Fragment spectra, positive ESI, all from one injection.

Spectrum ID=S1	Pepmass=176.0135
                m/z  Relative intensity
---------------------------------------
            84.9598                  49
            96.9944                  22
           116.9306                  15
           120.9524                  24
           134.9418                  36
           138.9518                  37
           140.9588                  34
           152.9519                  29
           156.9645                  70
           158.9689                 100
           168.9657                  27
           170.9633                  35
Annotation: Likely inorganic or metal-containing ion. Estimated probability 0.80. RT = 2.4 min

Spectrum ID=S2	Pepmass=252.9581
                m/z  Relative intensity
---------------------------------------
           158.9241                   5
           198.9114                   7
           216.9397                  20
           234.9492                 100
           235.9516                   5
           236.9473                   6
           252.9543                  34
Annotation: Likely inorganic or metal-containing ion. Estimated probability 0.80. RT = 2.6 min

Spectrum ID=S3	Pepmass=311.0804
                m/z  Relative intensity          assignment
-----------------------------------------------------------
            92.0496                  21 C6H6N+ (piece *c1ccc(N)cc1)
           108.0441                  38           C6H6NO+
           127.0496                   4
           141.0525                   4
           154.0606                  10 C6H8N3O2+ (piece *Nc1cc(OC)nc(OC)n1)
           155.0680                   8
           156.0109                  39 C6H6NO2S+ (piece *S(=O)(=O)c1ccc(N)cc1)
           156.0761                 100 C6H10N3O2+ (piece *Nc1cc(OC)nc(OC)n1)
           157.0787                   7
           173.0574                   7
           218.0224                   8 C6H8N3O4S+ (piece *S(=O)(=O)Nc1cc(OC)nc(OC)n1)
           230.0791                   4
           245.1026                  11       C12H13N4O2+
           311.0803                  16 C12H15N4O4S+ (precursor)
Annotation: [M+H]+ of C12H14N4O4S, probably Sulfadimethoxine, COc1cc(NS(=O)(=O)c2ccc(N)cc2)nc(OC)n1. Class: Benzene and substituted derivatives. Estimated probability 0.79. RT = 4.6 min.
Possible structures for C12H14N4O4S [M+H]+ (probability): 79% Sulfadimethoxine, COc1cc(NS(=O)(=O)c2ccc(N)cc2)nc(OC)n1; 9% sulphamoprine, COc1cc(OC)nc(NS(=O)(=O)c2ccc(N)cc2)n1; 5% Sulfadoxine, COc1ncnc(NS(=O)(=O)c2ccc(N)cc2)c1OC; 7% not listed

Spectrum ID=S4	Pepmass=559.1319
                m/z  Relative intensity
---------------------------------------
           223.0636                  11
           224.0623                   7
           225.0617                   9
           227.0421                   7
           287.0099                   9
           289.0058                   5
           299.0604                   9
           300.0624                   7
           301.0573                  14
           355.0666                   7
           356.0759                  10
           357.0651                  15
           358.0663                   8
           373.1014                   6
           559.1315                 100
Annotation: Likely siloxane background ion. This scan alone may not settle the call. Estimated probability 0.91. RT = 8.8 min

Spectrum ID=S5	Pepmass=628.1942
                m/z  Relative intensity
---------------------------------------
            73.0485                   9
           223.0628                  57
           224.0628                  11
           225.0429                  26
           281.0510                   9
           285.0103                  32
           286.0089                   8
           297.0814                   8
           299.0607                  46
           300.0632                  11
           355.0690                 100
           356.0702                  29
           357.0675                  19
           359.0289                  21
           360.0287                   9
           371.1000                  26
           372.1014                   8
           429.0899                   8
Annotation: Likely siloxane background ion. Estimated probability 0.95. RT = 9.3 min

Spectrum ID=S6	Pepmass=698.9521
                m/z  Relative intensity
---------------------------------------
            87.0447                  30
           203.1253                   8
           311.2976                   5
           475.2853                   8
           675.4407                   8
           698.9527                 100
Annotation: Likely siloxane background ion. This scan alone may not settle the call. Estimated probability 0.93. RT = 9.8 min

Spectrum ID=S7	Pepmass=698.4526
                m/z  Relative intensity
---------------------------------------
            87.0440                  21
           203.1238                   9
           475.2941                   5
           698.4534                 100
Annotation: Likely siloxane background ion. This scan alone may not settle the call. Estimated probability 0.93. RT = 9.8 min

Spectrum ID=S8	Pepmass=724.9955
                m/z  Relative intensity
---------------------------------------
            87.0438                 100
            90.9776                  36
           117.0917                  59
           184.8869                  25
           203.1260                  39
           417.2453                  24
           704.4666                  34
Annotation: Unassigned. RT = 9.9 min

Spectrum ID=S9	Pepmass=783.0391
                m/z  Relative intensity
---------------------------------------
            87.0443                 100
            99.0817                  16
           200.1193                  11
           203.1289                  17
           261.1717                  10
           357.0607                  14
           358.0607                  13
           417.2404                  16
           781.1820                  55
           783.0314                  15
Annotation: No confident match or formula. RT = 10.3 min

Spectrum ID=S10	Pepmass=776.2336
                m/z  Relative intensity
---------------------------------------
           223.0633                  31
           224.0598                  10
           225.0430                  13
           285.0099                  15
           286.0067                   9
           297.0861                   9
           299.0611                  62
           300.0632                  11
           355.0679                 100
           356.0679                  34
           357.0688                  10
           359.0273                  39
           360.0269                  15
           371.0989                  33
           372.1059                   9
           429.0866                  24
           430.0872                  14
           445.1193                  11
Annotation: Likely siloxane background ion. Estimated probability 0.95. RT = 10.3 min

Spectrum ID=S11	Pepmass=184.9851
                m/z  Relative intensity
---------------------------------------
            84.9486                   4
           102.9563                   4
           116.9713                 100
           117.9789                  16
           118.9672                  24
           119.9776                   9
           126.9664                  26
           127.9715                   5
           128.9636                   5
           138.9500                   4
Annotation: Likely inorganic or metal-containing ion. Estimated probability 0.80. RT = 10.5 min

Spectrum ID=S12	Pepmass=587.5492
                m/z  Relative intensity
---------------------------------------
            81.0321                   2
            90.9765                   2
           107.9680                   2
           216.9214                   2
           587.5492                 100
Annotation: Likely inorganic or metal-containing ion. This scan alone may not settle the call. Estimated probability 0.78. RT = 10.6 min

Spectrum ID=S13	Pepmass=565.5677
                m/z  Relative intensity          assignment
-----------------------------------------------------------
            90.9772                   4
           158.9638                  10
           184.8852                   5
           226.9487                   6
           281.2952                  12         C18H37N2+
           282.2363                   5
           282.2784                 100         C18H36NO+
           283.2804                  23
           299.3038                  25
           300.3100                  15
           309.3263                  20         C20H41N2+
           310.3098                  96         C20H40NO+
           311.3120                  23
           327.3382                  21        C20H43N2O+
           328.3412                   8
           562.3347                   3
           563.3727                  12
           565.5667                  12 C36H73N2O2+ (precursor)
Annotation: Ion formula probably C36H73N2O2+. The call may need more than this one scan. Estimated probability 0.80. RT = 10.6 min.
Possible structures for C36H72N2O2 [M+H]+ (probability): 11% N-[2-(hexadecanoylamino)ethyl]octadecanamide, CCCCCCCCCCCCCCCCCC(=O)NCCNC(=O)CCCCCCCCCCCCCCC; 5% CCCCCCCCCCCCCCCC(=O)NCCN(CC)C(=O)CCCCCCCCCCCCCCC (in silico); 84% not listed

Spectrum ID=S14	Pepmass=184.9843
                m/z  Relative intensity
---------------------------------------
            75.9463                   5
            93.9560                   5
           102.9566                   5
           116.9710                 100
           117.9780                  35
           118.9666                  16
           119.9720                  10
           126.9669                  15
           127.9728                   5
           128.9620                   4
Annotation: Likely inorganic or metal-containing ion. Estimated probability 0.80. RT = 11.2 min

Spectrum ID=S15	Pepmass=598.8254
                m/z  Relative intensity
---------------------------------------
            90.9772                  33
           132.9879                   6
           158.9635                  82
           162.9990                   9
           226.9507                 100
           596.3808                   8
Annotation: Likely inorganic or metal-containing ion. Estimated probability 0.80. RT = 11.7 min

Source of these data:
Organism or sample type: Mus musculus
Acquired on: maXis
Preparation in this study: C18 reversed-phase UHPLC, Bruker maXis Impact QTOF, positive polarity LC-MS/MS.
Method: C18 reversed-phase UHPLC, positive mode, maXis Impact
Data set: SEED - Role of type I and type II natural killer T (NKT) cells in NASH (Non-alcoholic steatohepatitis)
